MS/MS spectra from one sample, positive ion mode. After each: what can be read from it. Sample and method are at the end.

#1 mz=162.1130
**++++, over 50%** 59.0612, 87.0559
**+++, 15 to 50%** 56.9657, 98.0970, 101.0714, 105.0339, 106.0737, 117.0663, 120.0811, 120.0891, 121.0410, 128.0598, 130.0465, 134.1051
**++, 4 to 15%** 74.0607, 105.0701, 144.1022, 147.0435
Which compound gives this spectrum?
Ion formula probably C7H16NO3+. Much of the strong signal is not assigned to this ion. Elutes at 168 s.

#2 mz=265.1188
**++++, over 50%** 95.0497 [C6H7O+ (C7H10N2O3 lost)], 105.0704 [C8H9+ (C5H8N2O4 lost)], 111.0445 [C6H7O2+ (C7H10N2O2 lost)], 119.0859 [C9H11+ (C4H6N2O4 lost)], 145.1015 [C11H13+ (C2H4N2O4 lost)], 147.0807 [C10H11O+ (C3H6N2O3 lost)], 159.0808 [C11H11O+ (C2H6N2O3 lost)], 175.0757 [C11H11O2+ (C2H6N2O2 lost)], 193.0863 [C11H13O3+ (C2H4N2O lost)], 207.0999, 247.1331
**+++, 15 to 50%** 91.0548 [C7H7+ benzyl/tropylium], 93.0705 [C7H9+ from *Cc1ccccc1], 131.0859 [C10H11+ (C3H6N2O4 lost)], 133.0651 [C9H9O+ (C4H8N2O3 lost)], 159.1171 [C12H15+ (CH2N2O4 lost)], 187.1122, 189.0914 [C12H13O2+ (CH4N2O2 lost)]
What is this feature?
[M+H]+ of C13H16N2O4, probably Phenylacetylglutamine, NC(=O)CCC(NC(=O)Cc1ccccc1)C(=O)O. Likely class: Carboxylic acids and derivatives. This scan alone may not settle the call. Confidence 0.72. Elutes at 168 s.
Structure candidates for C13H16N2O4 [M+H]+, most likely first: Phenylacetylglutamine, NC(=O)CCC(NC(=O)Cc1ccccc1)C(=O)O, p=0.72; something else, p=0.28

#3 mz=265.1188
**++++, over 50%** 95.0497 [C6H7O+ (C7H10N2O3 lost)], 105.0704 [C8H9+ (C5H8N2O4 lost)], 111.0445 [C6H7O2+ (C7H10N2O2 lost)], 119.0859 [C9H11+ (C4H6N2O4 lost)], 147.0806 [C10H11O+ (C3H6N2O3 lost)], 159.0807 [C11H11O+ (C2H6N2O3 lost)], 159.1170 [C12H15+ (CH2N2O4 lost)], 175.0756 [C11H11O2+ (C2H6N2O2 lost)], 193.0863 [C11H13O3+ (C2H4N2O lost)]
**+++, 15 to 50%** 91.0547 [C7H7+ benzyl/tropylium], 93.0704 [C7H9+ from *Cc1ccccc1], 131.0858 [C10H11+ (C3H6N2O4 lost)], 133.0651 [C9H9O+ (C4H8N2O3 lost)], 145.1013 [C11H13+ (C2H4N2O4 lost)], 187.1119, 189.0913 [C12H13O2+ (CH4N2O2 lost)], 207.1002, 247.1331
Identity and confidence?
[M+H]+ of C13H16N2O4, probably Phenylacetylglutamine, NC(=O)CCC(NC(=O)Cc1ccccc1)C(=O)O. This scan alone may not settle the call. Confidence 0.72. Elutes at 168 s.
Structure candidates for C13H16N2O4 [M+H]+, most likely first: Phenylacetylglutamine, NC(=O)CCC(NC(=O)Cc1ccccc1)C(=O)O, p=0.72; something else, p=0.28

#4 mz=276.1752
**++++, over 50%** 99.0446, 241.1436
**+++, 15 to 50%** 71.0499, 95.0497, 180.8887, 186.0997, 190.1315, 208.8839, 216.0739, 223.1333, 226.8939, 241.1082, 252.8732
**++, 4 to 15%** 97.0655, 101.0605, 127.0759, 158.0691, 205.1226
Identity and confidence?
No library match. No formula scored well. By mass alone: 101.0605 C5H9O2+, 97.0655 C6H9O+, 71.0499 C4H7O+. Elutes at 169 s.

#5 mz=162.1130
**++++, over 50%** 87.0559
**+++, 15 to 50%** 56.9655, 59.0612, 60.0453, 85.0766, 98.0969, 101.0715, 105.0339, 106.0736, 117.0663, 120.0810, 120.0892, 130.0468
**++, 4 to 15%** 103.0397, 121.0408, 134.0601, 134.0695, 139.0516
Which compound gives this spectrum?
Ion formula probably C7H16NO3+. Much of the strong signal is not assigned to this ion. Elutes at 170 s.

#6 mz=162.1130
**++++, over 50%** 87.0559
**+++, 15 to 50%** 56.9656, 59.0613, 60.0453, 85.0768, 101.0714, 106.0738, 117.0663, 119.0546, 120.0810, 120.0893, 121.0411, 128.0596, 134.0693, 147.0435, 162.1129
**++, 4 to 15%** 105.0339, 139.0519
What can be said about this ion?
Ion formula probably C7H16NO3+. Much of the strong signal is not assigned to this ion. Elutes at 168 s.

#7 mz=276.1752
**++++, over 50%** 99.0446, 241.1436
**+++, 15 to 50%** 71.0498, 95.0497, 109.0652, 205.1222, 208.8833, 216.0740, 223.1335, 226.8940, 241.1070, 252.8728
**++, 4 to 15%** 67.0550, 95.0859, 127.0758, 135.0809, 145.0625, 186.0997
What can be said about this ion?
Ion formula probably C20H22N+. This spectrum alone may not be enough to confirm it. Much of the strong signal is not assigned to this ion. Elutes at 168 s.

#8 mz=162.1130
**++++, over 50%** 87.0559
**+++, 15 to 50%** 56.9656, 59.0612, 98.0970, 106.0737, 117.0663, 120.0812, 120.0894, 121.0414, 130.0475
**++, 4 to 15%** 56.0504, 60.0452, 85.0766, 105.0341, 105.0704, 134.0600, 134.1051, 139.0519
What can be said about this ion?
Ion formula probably C7H16NO3+. Much of the strong signal is not assigned to this ion. Elutes at 169 s.

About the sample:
Source given for the study: chemicals
MS platform: Q Exactive Plus
This injection: dose: 100 uM; material: carnitine; setting: Floor surface; time: 45 min
Study: Swabbing Project Massive Documents data
Tags: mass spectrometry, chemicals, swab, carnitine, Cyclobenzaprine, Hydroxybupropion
